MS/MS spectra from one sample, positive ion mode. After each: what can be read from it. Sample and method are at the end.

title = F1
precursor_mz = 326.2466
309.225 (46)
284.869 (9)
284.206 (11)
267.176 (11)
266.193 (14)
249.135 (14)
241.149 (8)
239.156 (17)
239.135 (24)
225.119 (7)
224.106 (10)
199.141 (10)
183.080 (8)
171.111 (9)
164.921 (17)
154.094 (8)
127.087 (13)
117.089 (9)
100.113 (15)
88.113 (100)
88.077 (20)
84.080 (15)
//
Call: Fragments with one fitting formula: 100.113 C6H14N+, 88.113 C5H14N+, 88.077 C4H10NO+. RT = 1074 s

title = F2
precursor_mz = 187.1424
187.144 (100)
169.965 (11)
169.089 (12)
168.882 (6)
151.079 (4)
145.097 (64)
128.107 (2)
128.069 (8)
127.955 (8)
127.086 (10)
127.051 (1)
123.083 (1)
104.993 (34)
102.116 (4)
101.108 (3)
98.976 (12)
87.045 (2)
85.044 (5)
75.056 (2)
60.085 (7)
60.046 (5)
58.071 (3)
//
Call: Precursor loses C3H6 to 145.097, C3H9N to 128.069. Fragments with one fitting formula: 145.097 C6H13N2O2+. RT = 1199 s

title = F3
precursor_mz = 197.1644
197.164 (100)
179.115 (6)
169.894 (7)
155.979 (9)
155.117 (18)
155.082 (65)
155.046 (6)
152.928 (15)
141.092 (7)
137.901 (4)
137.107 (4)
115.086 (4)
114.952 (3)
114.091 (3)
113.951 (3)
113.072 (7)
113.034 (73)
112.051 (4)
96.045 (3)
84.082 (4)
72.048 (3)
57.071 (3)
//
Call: Precursor loses C3H6 to 155.117. Fragments with one fitting formula: 115.086 C5H11N2O+, 113.072 C5H9N2O+. RT = 1138 s

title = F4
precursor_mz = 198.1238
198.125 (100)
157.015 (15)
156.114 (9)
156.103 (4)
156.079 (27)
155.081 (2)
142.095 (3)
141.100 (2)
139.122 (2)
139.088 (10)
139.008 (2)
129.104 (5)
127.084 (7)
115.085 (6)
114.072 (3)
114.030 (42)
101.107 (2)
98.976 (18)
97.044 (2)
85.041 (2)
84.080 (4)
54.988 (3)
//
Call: Tentative composition C9H16N3O2+. The call may need more than this one scan. RT = 1179 s

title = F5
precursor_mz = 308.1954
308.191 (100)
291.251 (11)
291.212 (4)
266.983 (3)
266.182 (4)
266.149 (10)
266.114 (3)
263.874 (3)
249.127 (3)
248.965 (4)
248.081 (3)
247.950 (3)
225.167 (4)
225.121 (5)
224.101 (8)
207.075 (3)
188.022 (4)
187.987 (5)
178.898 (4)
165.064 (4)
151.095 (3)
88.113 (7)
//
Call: Precursor loses C3H6 to 266.149. Fragments with one fitting formula: 88.113 C5H14N+. RT = 990 s

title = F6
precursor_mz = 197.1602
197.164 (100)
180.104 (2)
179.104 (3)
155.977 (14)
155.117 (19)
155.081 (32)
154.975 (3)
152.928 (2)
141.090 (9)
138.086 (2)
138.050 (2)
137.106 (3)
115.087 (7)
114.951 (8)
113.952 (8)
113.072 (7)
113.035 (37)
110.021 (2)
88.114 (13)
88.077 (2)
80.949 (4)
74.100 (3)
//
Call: Not annotated. RT = 981 s

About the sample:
Species: Homo sapiens
Sample: treatment: rest; clinical group: scleroderma, high risk, borderline pulmonary pressures; material: plasma; method: reversed-phase LC-MS, positive mode, QTOF
Study: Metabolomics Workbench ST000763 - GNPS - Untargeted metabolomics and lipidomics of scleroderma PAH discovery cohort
